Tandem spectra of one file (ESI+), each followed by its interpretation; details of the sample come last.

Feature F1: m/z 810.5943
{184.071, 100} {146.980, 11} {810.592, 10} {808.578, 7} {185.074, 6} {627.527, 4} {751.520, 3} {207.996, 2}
Composition C46H85NO8P+; not identified further. RT = 9.3 min

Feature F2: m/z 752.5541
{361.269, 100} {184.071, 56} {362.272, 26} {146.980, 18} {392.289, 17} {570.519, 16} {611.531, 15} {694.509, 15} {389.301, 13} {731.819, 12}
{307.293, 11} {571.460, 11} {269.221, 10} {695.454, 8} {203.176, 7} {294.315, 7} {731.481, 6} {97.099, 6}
Composition C43H79NO7P+; not identified further. This scan alone may not settle the call. RT = 10.2 min

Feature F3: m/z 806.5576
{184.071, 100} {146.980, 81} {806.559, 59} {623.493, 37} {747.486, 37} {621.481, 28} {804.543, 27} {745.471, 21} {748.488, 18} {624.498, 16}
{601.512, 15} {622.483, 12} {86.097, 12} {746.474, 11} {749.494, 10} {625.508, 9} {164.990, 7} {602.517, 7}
Losses from the precursor: C3H9N to 747.486. Fragments with one fitting formula: 86.097 C5H12N+. RT = 9.5 min

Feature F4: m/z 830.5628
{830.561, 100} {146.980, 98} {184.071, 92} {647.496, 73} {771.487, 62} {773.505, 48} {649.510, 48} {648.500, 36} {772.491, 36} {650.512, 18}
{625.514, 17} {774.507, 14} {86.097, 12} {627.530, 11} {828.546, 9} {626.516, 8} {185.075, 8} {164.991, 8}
Losses from the precursor: C3H9N to 771.487. Fragments with one fitting formula: 86.097 C5H12N+. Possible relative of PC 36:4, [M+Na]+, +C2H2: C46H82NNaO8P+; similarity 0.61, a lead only. RT = 9.2 min

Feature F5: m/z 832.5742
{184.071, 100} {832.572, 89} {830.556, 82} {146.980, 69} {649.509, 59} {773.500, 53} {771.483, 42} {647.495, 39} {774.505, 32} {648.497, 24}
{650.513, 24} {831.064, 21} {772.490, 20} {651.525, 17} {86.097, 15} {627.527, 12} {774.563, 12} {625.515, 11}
Best ion formula, uncertain: C46H82NNaO8P+. What was isolated is the M+2 isotope of that ion. RT = 9.5 min

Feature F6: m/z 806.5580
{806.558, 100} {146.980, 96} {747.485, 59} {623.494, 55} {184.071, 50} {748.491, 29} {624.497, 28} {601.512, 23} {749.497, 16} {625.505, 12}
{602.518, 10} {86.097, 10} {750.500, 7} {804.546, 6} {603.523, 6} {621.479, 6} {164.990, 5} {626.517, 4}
Losses from the precursor: C3H9N to 747.485. Fragments with one fitting formula: 86.097 C5H12N+. RT = 9.8 min

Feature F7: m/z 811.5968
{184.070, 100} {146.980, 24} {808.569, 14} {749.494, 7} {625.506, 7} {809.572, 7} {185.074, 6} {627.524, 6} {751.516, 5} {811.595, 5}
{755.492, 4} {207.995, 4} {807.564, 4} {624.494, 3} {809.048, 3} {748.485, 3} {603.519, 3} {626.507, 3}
Best ion formula, uncertain: C45H84N2O8P+. Another ion of the same compound would help confirm this. RT = 9.6 min

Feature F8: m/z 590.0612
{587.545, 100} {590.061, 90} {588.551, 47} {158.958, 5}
Likely inorganic or metal-containing ion. This scan alone may not settle the call. RT = 10.2 min

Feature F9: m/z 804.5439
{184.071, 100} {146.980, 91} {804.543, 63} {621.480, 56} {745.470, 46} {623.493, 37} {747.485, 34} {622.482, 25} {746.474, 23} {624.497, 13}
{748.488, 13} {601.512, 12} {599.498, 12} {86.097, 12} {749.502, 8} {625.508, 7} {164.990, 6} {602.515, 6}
Losses from the precursor: C3H9N to 745.470. Fragments with one fitting formula: 86.097 C5H12N+. RT = 9.5 min

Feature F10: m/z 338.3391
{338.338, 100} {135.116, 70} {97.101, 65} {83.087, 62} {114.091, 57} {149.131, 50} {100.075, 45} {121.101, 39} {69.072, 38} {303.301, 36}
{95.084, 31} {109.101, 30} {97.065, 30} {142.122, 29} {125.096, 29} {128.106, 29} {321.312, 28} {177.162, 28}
Losses from the precursor: NH3 to 321.312, H2O + NH3 to 303.301. Fragments with one fitting formula: 121.101 C9H13+, 109.101 C8H13+, 97.101 C7H13+, 83.087 C6H11+. RT = 9.1 min

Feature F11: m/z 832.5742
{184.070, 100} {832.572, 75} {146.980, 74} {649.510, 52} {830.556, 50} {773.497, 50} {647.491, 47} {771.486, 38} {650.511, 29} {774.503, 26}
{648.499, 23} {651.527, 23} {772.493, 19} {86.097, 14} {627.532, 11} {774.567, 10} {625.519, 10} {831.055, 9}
Best ion formula, uncertain: C46H82NNaO8P+. What was isolated is the M+2 isotope of that ion. RT = 9.6 min

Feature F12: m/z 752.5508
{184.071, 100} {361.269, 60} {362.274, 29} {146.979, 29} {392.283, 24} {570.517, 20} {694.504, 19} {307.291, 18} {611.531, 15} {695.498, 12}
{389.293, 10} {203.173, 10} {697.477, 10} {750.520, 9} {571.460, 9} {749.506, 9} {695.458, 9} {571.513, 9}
Losses from the precursor: C2H8NO4P to 611.531. RT = 10.1 min

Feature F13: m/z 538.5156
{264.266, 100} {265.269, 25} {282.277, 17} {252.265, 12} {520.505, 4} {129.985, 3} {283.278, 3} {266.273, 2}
Best ion formula, uncertain: C34H68NO3+. This scan alone may not settle the call. RT = 10.8 min

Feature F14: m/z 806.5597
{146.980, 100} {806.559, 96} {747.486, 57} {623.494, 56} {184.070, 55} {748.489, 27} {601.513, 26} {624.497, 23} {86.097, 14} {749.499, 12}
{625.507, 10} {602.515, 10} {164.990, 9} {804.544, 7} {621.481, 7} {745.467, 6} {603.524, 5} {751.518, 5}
Losses from the precursor: C3H9N to 747.486. Fragments with one fitting formula: 86.097 C5H12N+. RT = 9.8 min

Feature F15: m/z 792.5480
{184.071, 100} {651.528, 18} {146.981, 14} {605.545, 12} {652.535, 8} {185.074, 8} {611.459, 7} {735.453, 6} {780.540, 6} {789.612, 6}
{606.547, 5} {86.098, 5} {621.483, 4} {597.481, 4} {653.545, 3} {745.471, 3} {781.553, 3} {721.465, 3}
Composition C45H79NO8P+; not identified further. RT = 9.3 min

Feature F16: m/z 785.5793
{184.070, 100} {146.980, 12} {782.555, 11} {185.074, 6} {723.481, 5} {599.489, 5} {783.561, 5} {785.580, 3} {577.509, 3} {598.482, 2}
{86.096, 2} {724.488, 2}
Best ion formula, uncertain: C43H82N2O8P+. Another ion of the same compound would help confirm this. RT = 9.6 min

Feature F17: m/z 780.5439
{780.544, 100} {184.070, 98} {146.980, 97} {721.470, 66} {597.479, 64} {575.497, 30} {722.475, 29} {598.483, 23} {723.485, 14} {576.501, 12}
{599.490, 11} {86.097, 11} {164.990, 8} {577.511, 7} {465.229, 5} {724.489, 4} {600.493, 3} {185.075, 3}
Best ion formula, uncertain: C44H77NO8P+. What was isolated is the M+2 isotope of that ion. RT = 9.9 min

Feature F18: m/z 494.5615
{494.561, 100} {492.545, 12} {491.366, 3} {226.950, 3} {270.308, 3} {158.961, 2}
Likely inorganic or metal-containing ion. RT = 10.1 min

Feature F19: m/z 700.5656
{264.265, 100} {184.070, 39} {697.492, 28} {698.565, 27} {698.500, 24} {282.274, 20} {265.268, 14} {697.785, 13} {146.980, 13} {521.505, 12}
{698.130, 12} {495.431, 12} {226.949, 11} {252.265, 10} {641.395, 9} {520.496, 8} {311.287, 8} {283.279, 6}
Formula candidates: C38H80NNaO6P+, score 0.09. RT = 9.9 min

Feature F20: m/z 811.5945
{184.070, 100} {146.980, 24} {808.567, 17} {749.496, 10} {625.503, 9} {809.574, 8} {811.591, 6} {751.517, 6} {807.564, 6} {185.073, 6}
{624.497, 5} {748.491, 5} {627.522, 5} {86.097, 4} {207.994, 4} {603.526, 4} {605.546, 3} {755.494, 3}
Best ion formula, uncertain: C45H84N2O8P+. Another ion of the same compound would help confirm this. RT = 9.6 min

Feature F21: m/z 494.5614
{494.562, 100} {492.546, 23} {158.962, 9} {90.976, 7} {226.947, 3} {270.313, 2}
Likely inorganic or metal-containing ion. RT = 10.6 min

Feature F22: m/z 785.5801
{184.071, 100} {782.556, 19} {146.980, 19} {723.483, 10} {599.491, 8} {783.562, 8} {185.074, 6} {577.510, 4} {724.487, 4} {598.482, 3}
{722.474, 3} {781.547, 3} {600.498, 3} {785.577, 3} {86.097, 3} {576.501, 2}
Best ion formula, uncertain: C43H82N2O8P+. Another ion of the same compound would help confirm this. RT = 9.5 min

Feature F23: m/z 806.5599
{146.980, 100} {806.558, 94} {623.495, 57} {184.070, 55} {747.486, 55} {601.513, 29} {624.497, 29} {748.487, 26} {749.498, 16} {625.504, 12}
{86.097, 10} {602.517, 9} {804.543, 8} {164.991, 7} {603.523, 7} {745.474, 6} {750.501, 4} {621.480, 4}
Losses from the precursor: C3H9N to 747.486. Fragments with one fitting formula: 86.097 C5H12N+. RT = 9.9 min

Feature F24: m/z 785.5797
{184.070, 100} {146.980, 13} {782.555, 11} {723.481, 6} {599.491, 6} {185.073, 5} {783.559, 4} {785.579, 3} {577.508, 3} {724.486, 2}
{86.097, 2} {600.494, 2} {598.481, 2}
Best ion formula, uncertain: C43H82N2O8P+. Another ion of the same compound would help confirm this. RT = 9.6 min

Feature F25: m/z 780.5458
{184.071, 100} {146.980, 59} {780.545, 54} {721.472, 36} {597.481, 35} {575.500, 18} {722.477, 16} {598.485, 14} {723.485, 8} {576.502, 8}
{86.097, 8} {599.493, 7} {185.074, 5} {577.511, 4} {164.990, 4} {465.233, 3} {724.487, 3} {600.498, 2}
Losses from the precursor: C3H9N to 721.472. Fragments with one fitting formula: 86.097 C5H12N+. RT = 9.3 min

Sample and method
Sample origin: Mus musculus
Acquired on: impact
Preparation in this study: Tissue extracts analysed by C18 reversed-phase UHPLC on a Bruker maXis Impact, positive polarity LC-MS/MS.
Material: uterus
Treatment: Candida colonization
Method: C18 RP-UHPLC positive maXis Impact
